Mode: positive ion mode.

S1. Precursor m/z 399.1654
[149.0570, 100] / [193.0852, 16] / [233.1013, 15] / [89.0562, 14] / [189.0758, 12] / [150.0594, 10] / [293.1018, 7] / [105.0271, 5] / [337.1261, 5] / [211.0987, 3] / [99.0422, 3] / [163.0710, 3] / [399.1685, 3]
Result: Ion formula C19H27O9+; adduct and structure open. A better scan would help confirm this. Much of the strong signal is not assigned to this ion. RT = 198 s

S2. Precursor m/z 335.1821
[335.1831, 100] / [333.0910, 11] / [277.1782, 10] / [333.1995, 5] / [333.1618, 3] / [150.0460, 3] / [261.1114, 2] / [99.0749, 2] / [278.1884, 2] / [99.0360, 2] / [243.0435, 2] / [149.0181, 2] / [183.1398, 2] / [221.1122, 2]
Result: Tentative composition C17H28NaO5+. This ion alone may not settle the call. RT = 196 s

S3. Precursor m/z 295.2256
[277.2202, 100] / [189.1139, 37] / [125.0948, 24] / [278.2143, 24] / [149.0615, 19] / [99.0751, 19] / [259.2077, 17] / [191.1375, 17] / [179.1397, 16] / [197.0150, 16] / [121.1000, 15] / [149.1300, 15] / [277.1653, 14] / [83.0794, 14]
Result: Tentative composition C18H31O3+. Much of the strong signal is not assigned to this ion. RT = 205 s

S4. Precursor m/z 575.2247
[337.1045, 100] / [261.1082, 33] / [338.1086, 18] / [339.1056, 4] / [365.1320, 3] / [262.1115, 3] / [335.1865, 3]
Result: Tentative composition C31H36NaO9+. RT = 200 s

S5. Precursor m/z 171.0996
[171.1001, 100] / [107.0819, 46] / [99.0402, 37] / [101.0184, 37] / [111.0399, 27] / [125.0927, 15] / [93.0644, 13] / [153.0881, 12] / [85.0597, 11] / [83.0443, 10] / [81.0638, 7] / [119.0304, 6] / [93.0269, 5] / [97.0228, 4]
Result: Ion formula C9H15O3+; adduct and structure open. A better scan would help confirm this. Much of the strong signal is not assigned to this ion. RT = 204 s

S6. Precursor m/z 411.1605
[411.1631, 100] [C18H28NaO9+ precursor] / [351.1425, 17] / [291.1216, 9] / [409.2578, 5] / [409.2162, 4] / [227.1298, 3] / [296.1059, 3] / [149.0950, 3] [C10H13O+] / [199.1463, 3] / [352.1484, 3] / [409.3016, 3] / [143.1152, 3] / [255.1605, 2] [C14H23O4+] / [244.1881, 2]
Result: Tentative composition C18H28NaO9+. A better scan would help confirm this. RT = 199 s

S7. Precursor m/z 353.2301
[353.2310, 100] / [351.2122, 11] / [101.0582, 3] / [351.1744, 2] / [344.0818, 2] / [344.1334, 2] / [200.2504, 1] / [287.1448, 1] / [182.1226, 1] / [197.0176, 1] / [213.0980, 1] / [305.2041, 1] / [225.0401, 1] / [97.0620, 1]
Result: Tentative composition C20H33O5+. This spectrum alone may not be enough to confirm it. RT = 205 s

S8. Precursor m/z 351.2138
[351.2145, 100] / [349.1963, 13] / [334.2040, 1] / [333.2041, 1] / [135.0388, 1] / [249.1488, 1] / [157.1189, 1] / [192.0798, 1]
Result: Tentative composition C18H32NaO5+. RT = 193 s

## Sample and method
MS platform: maXis
Study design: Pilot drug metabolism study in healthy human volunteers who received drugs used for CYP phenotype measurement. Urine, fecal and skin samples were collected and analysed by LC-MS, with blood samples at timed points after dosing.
Run type: blank
Dataset: DrugMetabolism
Keywords: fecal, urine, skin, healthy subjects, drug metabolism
